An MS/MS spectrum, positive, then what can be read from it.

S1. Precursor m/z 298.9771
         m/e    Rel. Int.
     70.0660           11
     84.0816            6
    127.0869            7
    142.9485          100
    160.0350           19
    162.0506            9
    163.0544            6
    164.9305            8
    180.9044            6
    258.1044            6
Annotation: Small ions: 84.0816 C5H10N+, 70.0660 C4H8N+. RT = 0.7 min

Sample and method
Organism: Bifidobacterium longum
MS platform: Q Exactive
Preparation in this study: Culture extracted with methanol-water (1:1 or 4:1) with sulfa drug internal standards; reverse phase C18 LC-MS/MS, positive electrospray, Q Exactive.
Treatment: no chemical mixture (control)
Method: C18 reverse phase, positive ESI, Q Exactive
Time: 18 h
Strain: ATCC 15697
Extract: methanol-water 1:1
Data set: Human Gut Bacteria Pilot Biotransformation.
Keywords: biotransformation, hamburger
Repository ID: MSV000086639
